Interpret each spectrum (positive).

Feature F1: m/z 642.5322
264.2688  10000 (C18H34N+), 313.2736  2551 (C19H37O3+), 67.0547  1128 (C5H7+), 109.1015  1044 (C8H13+), 81.0702  1014 (C6H9+), 71.0859  965 (C5H11+), 57.0704  959 (C4H9+), 95.0854  933 (C7H11+), 252.2688  918 (C17H34N+), 467.3766  806, 507.4052  691, 420.0341  581, 387.1838  569, 559.7767  556, 287.8011  519, 233.0417  511, 69.0699  493 (C5H9+), 85.1011  482 (C6H13+), 85.9165  441, 80.9593  431
Interpretation: Tentative composition C37H72NO7+. Another ion of the same compound would help confirm this. Confidence 0.63. Eluted at 572 s.

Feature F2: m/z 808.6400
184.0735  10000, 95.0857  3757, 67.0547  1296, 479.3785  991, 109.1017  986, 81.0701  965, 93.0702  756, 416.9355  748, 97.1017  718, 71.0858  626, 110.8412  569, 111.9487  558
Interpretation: By mass alone: 109.1017 C8H13+, 97.1017 C7H13+, 95.0857 C7H11+, 93.0702 C7H9+, 81.0701 C6H9+, 71.0858 C5H11+, 67.0547 C5H7+. Eluted at 585 s.

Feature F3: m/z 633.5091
293.2111  10000 (C18H29O3+), 277.2163  8892 (C18H29O2+), 71.0860  7163 (C5H11+), 179.1428  6011 (C12H19O+), 81.0702  5796 (C6H9+), 339.2898  5728 (C21H39O3+), 93.0701  4817 (C7H9+), 95.0856  4714 (C7H11+), 69.0702  4646 (C5H9+), 107.0856  4453 (C8H11+), 135.1170  4336 (C10H15+), 351.2537  3792 (C21H35O4+), 99.0807  3684 (C6H11O+), 121.1014  3494 (C9H13+), 67.0547  3171 (C5H7+), 83.0859  2864 (C6H11+), 149.1327  2786 (C11H17+), 147.1174  2749 (C11H15+), 57.0703  2686 (C4H9+), 151.1120  2681 (C10H15O+), 109.1013  2639 (C8H13+), 97.1014  2542 (C7H13+), 79.0545  2539 (C6H7+), 295.2272  1458 (C18H31O3+), 161.1321  1350 (C12H17+), 133.1015  1345 (C10H13+), 91.0545  1180 (C7H7+), 105.0698  1169 (C8H9+), 615.5045  962, 125.0960  840 (C8H13O+), 577.4132  815, 275.1982  770, 97.0651  688 (C6H9O+), 121.0368  682, 162.8807  669, 55.0548  664 (C4H7+)
Interpretation: Tentative composition C39H69O6+. Confidence 0.80. Eluted at 589 s.

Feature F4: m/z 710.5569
293.2113  10000 (C18H29O3+), 383.3175  2507 (C23H43O4+), 437.2899  2207 (C25H41O6+), 71.0496  830 (C4H7O+), 71.0859  690 (C5H11+), 294.2132  530, 57.0705  463 (C4H9+), 107.0852  390, 295.6846  386, 308.9413  370, 197.1042  369, 200.9328  362, 99.0807  355, 319.1173  346, 87.9262  324
Interpretation: Tentative composition C41H76NO8+. Confidence 0.54. Eluted at 599 s.

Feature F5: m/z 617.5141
183.1382  10000 (C11H19O2+), 95.0857  8540 (C7H11+), 81.0702  8530 (C6H9+), 69.0703  6670 (C5H9+), 279.2322  5376 (C18H31O2+), 251.2370  5239 (C17H31O+), 169.1589  4890 (C11H21O+), 109.1016  4866 (C8H13+), 83.0859  4529 (C6H11+), 617.5133  4480 (precursor), 121.1013  4299 (C9H13+), 67.0546  4041 (C5H7+), 135.1170  3738 (C10H15+), 153.1279  3369 (C10H17O+), 93.0702  3301 (C7H9+), 57.0705  2913 (C4H9+), 107.0857  2788 (C8H11+), 97.1014  2722 (C7H13+), 71.0859  2439 (C5H11+), 123.1171  2411 (C9H15+), 79.0545  2100 (C6H7+), 55.0548  1912 (C4H7+), 339.2887  1852 (C21H39O3+), 169.1226  989 (C10H17O2+), 261.2204  953 (C18H29O+), 233.2263  898 (C17H29+), 57.0340  623 (C3H5O+), 55.0185  599 (C3H3O+), 149.1328  598 (C11H17+), 264.2687  597, 137.1327  571 (C10H17+), 139.1117  561 (C9H15O+), 265.2534  548 (C18H33O+), 111.1170  540 (C8H15+), 152.0880  518, 141.1282  492 (C9H17O+)
Interpretation: Likely formula C39H68O5 ([M+H]+, ion C39H69O5+). A better scan would help confirm this. Confidence 0.72. Eluted at 601 s.

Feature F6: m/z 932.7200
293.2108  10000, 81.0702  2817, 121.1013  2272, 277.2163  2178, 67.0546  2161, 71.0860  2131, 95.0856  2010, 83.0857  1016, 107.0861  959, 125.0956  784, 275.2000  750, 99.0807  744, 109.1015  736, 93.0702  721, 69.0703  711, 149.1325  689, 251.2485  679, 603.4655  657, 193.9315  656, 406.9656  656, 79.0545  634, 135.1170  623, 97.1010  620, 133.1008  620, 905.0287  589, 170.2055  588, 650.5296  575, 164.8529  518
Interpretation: By mass alone: 149.1325 C11H17+, 135.1170 C10H15+, 133.1008 C10H13+, 121.1013 C9H13+, 109.1015 C8H13+, 107.0861 C8H11+, 99.0807 C6H11O+, 97.1010 C7H13+, 95.0856 C7H11+, 93.0702 C7H9+, 83.0857 C6H11+, 81.0702 C6H9+, 79.0545 C6H7+, 71.0860 C5H11+, 69.0703 C5H9+, 67.0546 C5H7+. Eluted at 602 s.

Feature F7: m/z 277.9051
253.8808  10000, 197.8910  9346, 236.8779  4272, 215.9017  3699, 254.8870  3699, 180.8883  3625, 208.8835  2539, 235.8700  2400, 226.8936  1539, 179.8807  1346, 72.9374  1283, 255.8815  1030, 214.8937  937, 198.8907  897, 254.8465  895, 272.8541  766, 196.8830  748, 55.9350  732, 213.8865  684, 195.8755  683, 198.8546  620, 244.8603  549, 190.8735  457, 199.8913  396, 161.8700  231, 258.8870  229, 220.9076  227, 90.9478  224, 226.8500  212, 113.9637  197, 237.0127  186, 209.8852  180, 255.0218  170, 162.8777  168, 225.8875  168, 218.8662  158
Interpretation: Reads as inorganic or metal-containing ion. Confidence 0.80. Eluted at 727 s.

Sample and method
Sample origin: Mus musculus
Mass spectrometer: Q Exactive
Preparation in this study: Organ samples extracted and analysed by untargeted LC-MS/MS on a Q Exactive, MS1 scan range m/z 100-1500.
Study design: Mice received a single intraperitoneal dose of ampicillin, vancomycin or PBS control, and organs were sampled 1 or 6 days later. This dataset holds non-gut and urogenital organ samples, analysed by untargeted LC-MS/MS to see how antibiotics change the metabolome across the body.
Sex: female
Material: thymus
Study: ABX 3D Mouse Plates 22-28
Tags: 3DMouse
